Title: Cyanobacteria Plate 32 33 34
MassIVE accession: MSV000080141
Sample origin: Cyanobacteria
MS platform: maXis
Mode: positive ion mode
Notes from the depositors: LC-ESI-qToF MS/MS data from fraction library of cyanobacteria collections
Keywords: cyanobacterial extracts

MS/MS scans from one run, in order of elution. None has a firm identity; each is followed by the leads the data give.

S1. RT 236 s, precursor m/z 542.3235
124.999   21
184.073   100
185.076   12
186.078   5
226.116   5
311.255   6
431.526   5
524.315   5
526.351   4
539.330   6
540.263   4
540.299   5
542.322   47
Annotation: Probably LPC 20:5, C28H48NO7P, as [M+H]+. This scan alone may not settle the call.
Annotated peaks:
184.073 C5H15NO4P+
524.315 C28H47NO6P+
542.322 precursor

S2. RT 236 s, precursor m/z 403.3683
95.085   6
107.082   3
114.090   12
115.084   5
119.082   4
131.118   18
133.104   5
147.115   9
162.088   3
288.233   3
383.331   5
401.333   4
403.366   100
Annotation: Likely formula C26H46N2O ([M+H]+, ion C26H47N2O+).

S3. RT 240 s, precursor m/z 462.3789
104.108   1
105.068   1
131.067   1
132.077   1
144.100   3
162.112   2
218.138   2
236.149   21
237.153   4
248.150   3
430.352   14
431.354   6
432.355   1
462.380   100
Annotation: Losses from the precursor: CH4O to 430.352. Tentative formulas, best first: C25H52NO6+, score 0.62. Assuming C25H52NO6+: peaks explained: 430.352 C24H48NO5+, 248.150 C11H22NO5+, 236.149 C10H22NO5+, 218.138 C10H20NO4+, 162.112 C7H16NO3+.

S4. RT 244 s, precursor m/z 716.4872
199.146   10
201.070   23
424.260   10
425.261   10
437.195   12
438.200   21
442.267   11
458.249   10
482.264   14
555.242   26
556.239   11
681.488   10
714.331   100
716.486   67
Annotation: Unassigned.

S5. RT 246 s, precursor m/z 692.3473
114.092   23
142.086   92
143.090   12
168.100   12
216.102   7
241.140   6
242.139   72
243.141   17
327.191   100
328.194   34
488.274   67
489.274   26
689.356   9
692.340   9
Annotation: Best ion formula, uncertain: C37H50N5O6S+. Another ion of the same compound would help confirm this.
Annotated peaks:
114.092 C6H12NO+
142.086 C7H12NO2+
168.100 C7H12N4O+•
216.102 C13H14NO2+
241.140 C8H21N2O6+
327.191 C16H27N2O5+
692.340 precursor

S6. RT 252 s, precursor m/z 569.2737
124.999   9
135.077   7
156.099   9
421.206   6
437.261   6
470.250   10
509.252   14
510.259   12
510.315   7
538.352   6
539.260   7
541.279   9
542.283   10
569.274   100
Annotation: Best ion formula, uncertain: C33H37N4O5+. This scan alone may not settle the call.

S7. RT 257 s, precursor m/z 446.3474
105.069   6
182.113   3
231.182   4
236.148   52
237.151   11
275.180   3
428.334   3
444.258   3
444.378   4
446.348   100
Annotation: Best ion formula, uncertain: C24H48NO6+.

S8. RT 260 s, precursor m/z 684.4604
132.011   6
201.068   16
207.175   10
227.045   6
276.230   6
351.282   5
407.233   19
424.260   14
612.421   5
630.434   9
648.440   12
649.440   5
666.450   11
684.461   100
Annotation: Losses from the precursor: H2O to 666.450, 2 H2O to 648.440.

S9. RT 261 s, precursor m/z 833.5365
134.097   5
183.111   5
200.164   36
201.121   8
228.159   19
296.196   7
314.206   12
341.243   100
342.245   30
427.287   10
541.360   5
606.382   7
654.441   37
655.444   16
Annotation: Likely formula C43H72N6O10 ([M+H]+, ion C43H73N6O10+). Class: Carboxylic acids and derivatives.
Annotated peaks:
134.097 C9H12N+
200.164 C11H22NO2+
228.159 C12H22NO3+
296.196 C15H26N3O3+
314.206 C13H26N6O3+•
341.243 C18H33N2O4+
541.360 C27H49N4O7+
654.441 C33H60N5O8+

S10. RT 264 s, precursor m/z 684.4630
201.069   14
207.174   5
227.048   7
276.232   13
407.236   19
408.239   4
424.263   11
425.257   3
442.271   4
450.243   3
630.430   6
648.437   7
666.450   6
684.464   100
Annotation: Losses from the precursor: H2O to 666.450, 3 H2O to 630.430.

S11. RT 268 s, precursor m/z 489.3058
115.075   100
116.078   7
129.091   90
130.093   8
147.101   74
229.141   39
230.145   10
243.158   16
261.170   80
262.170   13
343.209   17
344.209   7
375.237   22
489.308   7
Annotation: Likely formula C25H44O9 ([M+H]+, ion C25H45O9+).
Annotated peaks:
115.075 C6H11O2+
129.091 C7H13O2+
147.101 C7H15O3+
243.158 C13H23O4+
261.170 C13H25O5+
375.237 C19H35O7+
489.308 precursor

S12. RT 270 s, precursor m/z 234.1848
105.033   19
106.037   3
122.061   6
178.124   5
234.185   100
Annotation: Likely formula C15H23NO ([M+H]+, ion C15H24NO+). This scan alone may not settle the call.
Annotated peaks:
105.033 C7H5O+
122.061 C7H8NO+
234.185 precursor
Chance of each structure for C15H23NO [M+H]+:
N,N-dibutylbenzamide, CCCCN(CCCC)C(=O)c1ccccc1 (0.20)
not listed (0.80)

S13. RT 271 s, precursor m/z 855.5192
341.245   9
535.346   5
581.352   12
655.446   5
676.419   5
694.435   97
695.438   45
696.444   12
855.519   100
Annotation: Likely formula C43H72N6O10 ([M+Na]+, ion C43H72N6NaO10+). Another ion of the same compound would help confirm this.
Annotated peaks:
694.435 C33H61N5NaO9+
855.519 precursor

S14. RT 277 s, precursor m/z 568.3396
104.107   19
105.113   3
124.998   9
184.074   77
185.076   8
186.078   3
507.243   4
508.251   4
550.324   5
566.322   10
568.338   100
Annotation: Probably LPC 22:6, C30H50NO7P, as [M+H]+. This scan alone may not settle the call.
Annotated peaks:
104.107 C5H14NO+
184.074 C5H15NO4P+
568.338 precursor

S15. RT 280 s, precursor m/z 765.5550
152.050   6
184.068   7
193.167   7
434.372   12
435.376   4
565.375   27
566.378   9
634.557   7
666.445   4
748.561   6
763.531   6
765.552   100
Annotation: Probably SM 38:6;O3, C43H77N2O7P, as [M+H]+.

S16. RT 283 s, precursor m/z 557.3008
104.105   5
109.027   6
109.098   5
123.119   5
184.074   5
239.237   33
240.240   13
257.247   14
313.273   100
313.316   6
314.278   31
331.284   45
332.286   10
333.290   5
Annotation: Likely formula C25H48O11S ([M+H]+, ion C25H49O11S+). This scan alone may not settle the call.
Annotated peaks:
239.237 C16H31O+
257.247 C16H33O2+
313.273 C19H37O3+
331.284 C19H39O4+

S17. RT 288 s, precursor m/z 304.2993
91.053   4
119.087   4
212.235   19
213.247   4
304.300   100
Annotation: The ion is C21H38N+.

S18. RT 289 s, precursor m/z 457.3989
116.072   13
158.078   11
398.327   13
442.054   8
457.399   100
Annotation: The ion is C26H53N2O4+. This scan alone may not settle the call.

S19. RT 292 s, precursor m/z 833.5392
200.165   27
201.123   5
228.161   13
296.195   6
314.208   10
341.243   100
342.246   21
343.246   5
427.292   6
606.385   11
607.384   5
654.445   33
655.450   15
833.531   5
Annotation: Likely formula C43H72N6O10 ([M+H]+, ion C43H73N6O10+).
Annotated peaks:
200.165 C11H22NO2+
201.123 C9H17N2O3+
314.208 C15H28N3O4+
606.385 C31H52N5O7+
833.531 precursor

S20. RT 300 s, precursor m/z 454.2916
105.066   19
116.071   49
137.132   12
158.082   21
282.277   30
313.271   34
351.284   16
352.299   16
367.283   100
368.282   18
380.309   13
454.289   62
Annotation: Probably LPE 16:0, C21H44NO7P, as [M+H]+. This scan alone may not settle the call.
Annotated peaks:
116.071 C5H10NO2+
137.132 C10H17+
158.082 C7H12NO3+
454.289 precursor

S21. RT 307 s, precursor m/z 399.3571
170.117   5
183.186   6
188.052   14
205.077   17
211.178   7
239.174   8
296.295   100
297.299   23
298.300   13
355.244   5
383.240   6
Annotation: Likely formula C23H46N2O3 ([M+H]+, ion C23H47N2O3+). This scan alone may not settle the call.
Annotated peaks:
170.117 C9H16NO2+
183.186 C11H23N2+
296.295 C19H38NO+
Chance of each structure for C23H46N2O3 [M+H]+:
pendecamaine, CCCCCCCCCCCCCCCC(=O)NCCC[N+](C)(C)CC(=O)[O-] (0.40)
not listed (0.60)

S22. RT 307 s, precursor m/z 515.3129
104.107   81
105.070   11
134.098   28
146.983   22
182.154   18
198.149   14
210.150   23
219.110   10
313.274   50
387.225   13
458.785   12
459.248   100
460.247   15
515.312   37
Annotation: By mass alone: 105.070 C8H9+, 104.107 C5H14NO+.

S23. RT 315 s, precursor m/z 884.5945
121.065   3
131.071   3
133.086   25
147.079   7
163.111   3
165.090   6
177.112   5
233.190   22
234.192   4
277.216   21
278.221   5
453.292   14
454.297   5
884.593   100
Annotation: Best ion formula, uncertain: C44H86NO16+.
Annotated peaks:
121.065 C8H9O+
131.071 C6H11O3+
133.086 C6H13O3+
165.090 C10H13O2+
177.112 C8H17O4+
233.190 C16H25O+
277.216 C18H29O2+
884.593 precursor

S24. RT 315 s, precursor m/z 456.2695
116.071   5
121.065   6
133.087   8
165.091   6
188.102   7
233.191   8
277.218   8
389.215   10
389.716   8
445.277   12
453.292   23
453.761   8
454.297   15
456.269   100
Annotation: By mass alone: 165.091 C10H13O2+, 121.065 C8H9O+, 116.071 C5H10NO2+.

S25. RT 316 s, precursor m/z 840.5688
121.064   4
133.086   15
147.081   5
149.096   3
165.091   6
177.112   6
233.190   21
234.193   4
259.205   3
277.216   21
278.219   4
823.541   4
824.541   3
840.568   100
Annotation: Likely formula C42H78O15 ([M+NH4]+, ion C42H82NO15+).
Annotated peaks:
121.064 C8H9O+
133.086 C6H13O3+
147.081 C10H11O+
149.096 C10H13O+
165.091 C10H13O2+
177.112 C8H17O4+
233.190 C16H25O+
259.205 C18H27O+
277.216 C18H29O2+
823.541 C42H79O15+
840.568 precursor
Chance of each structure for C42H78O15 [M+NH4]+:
Triton X-100.14, CC(C)(C)CC(C)(C)c1ccc(OCCOCCOCCOCCOCCOCCOCCOCCOCCOCCOCCOCCOCCOCCO)cc1 (0.45)
CCCCCCCCc1ccc(OCCOCCOCCOCCOCCOCCOCCOCCOCCOCCOCCOCCOCCOCCO)cc1 (0.15)
not listed (0.40)

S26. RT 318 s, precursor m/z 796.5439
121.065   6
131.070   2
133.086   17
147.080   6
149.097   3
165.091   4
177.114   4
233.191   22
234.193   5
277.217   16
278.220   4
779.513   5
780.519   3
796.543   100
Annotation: Likely formula C40H74O14 ([M+NH4]+, ion C40H78NO14+).
Annotated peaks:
121.065 C8H9O+
131.070 C6H11O3+
133.086 C6H13O3+
147.080 C10H11O+
149.097 C10H13O+
165.091 C10H13O2+
233.191 C16H25O+
277.217 C18H29O2+
779.513 C40H75O14+
796.543 precursor
Chance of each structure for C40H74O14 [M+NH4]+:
Triton X-100.13, CC(C)(C)CC(C)(C)c1ccc(OCCOCCOCCOCCOCCOCCOCCOCCOCCOCCOCCOCCOCCO)cc1 (0.46)
CCCCCCCCc1ccc(OCCOCCOCCOCCOCCOCCOCCOCCOCCOCCOCCOCCOCCO)cc1 (0.13)
not listed (0.41)

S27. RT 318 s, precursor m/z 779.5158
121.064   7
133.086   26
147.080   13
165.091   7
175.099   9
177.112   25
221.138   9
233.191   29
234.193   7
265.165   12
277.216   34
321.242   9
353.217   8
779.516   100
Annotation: Likely formula C40H74O14 ([M+H]+, ion C40H75O14+).
Annotated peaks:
133.086 C6H13O3+
147.080 C10H11O+
165.091 C10H13O2+
177.112 C8H17O4+
221.138 C10H21O5+
233.191 C16H25O+
265.165 C12H25O6+
277.216 C18H29O2+
321.242 C20H33O3+
353.217 C16H33O8+
779.516 precursor
Chance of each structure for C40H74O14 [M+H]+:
Triton X-100.13, CC(C)(C)CC(C)(C)c1ccc(OCCOCCOCCOCCOCCOCCOCCOCCOCCOCCOCCOCCOCCO)cc1 (0.34)
CCCCCCCCc1ccc(OCCOCCOCCOCCOCCOCCOCCOCCOCCOCCOCCOCCOCCO)cc1 (0.21)
not listed (0.45)

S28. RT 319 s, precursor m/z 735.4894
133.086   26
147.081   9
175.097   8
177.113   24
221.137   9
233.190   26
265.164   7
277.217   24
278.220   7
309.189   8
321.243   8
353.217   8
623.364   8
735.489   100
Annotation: [M+H]+ of C38H70O13; a weak lead is CC(C)(C)CC(C)(C)c1ccc(OCCOCCOCCOCCOCCOCCOCCOCCOCCOCCOCCOCCO)cc1 or something close to it.
Annotated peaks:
133.086 C6H13O3+
147.081 C10H11O+
175.097 C8H15O4+
177.113 C8H17O4+
233.190 C16H25O+
265.164 C12H25O6+
277.217 C18H29O2+
321.243 C20H33O3+
353.217 C16H33O8+
623.364 C30H55O13+
735.489 precursor
Chance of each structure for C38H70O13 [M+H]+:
CC(C)(C)CC(C)(C)c1ccc(OCCOCCOCCOCCOCCOCCOCCOCCOCCOCCOCCOCCO)cc1 (0.23)
CCCCCCCCc1ccc(OCCOCCOCCOCCOCCOCCOCCOCCOCCOCCOCCOCCO)cc1 (0.04)
not listed (0.73)

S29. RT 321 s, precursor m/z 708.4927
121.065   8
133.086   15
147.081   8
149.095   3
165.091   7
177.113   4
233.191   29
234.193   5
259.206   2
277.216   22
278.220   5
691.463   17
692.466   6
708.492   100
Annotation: Likely formula C36H66O12 ([M+NH4]+, ion C36H70NO12+).
Annotated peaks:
121.065 C8H9O+
133.086 C6H13O3+
147.081 C10H11O+
149.095 C10H13O+
165.091 C10H13O2+
177.113 C8H17O4+
233.191 C16H25O+
259.206 C18H27O+
277.216 C18H29O2+
691.463 C36H67O12+
708.492 precursor
Chance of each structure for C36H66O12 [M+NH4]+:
Octoxynol-11, CC(C)(C)CC(C)(C)c1ccc(OCCOCCOCCOCCOCCOCCOCCOCCOCCOCCOCCO)cc1 (0.44)
CCCCCCCCc1ccc(OCCOCCOCCOCCOCCOCCOCCOCCOCCOCCOCCO)cc1 (0.20)
not listed (0.36)
